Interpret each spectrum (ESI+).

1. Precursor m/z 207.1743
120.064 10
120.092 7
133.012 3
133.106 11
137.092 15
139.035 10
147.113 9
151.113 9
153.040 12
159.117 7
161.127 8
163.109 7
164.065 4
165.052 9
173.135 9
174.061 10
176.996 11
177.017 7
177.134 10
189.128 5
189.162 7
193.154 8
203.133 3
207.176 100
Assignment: Best ion formula, uncertain: C14H23O+. It comes off at 377 s.

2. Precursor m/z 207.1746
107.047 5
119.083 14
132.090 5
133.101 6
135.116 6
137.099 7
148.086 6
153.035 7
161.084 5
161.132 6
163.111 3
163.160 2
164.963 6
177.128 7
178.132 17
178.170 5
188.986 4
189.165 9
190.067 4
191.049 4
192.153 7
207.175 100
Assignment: Likely formula C14H22O ([M+H]+, ion C14H23O+). It comes off at 378 s.

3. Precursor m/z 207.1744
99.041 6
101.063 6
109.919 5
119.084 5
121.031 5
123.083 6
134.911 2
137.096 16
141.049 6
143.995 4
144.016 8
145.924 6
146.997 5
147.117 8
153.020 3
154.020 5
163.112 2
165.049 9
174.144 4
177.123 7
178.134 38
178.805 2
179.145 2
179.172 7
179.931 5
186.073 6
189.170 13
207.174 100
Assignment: Best ion formula, uncertain: C14H23O+. It comes off at 379 s.

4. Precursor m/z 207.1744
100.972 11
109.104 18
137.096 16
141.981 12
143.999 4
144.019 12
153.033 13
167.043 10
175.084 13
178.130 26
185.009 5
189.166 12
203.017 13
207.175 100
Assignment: Best ion formula, uncertain: C14H23O+. Some main peaks are unassigned, so the spectrum may be mixed. It comes off at 381 s.

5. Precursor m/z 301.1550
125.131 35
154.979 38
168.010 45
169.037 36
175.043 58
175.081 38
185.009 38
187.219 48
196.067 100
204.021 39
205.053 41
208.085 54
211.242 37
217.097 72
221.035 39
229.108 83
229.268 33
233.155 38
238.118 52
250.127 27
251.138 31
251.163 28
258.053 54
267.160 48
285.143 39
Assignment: Best ion formula, uncertain: C17H21N2O3+. Some main peaks are unassigned, so the spectrum may be mixed. It comes off at 382 s.

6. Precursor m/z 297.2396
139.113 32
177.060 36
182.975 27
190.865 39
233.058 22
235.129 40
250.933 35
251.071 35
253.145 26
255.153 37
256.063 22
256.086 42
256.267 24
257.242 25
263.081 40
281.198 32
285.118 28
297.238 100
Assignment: Best ion formula, uncertain: C16H34NaO3+. Another ion of the same compound would help confirm this. Some main peaks are unassigned, so the spectrum may be mixed. It comes off at 385 s.

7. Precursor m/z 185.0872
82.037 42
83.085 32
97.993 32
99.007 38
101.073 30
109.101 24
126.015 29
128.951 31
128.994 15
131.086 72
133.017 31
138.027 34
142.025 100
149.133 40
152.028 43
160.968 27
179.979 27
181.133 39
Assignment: Small ions: 109.101 C8H13+. It comes off at 389 s.

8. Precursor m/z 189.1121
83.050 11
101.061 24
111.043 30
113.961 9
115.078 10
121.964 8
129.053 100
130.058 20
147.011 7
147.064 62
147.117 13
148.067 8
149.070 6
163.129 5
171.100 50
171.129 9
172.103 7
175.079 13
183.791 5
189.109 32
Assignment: Likely formula C9H16O4 ([M+H]+, ion C9H17O4+). A better scan would help confirm this. It comes off at 391 s.
Annotated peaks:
  83.050 C5H7O+
  101.061 C5H9O2+ (loss of C4H8O2)
  111.043 C6H7O2+ (loss of C3H10O2)
  129.053 C6H9O3+ (loss of C3H8O)
  147.064 C6H11O4+ (loss of C3H6)
  171.100 C9H15O3+ (loss of H2O)

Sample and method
Organism listed for the study: Homo sapiens
Mass spectrometer: maXis
Material: personal beauty product
Method: UPLC-Q-TOF maXis positive mode
Project: Personal Beauty products used during T0 and T7-T9
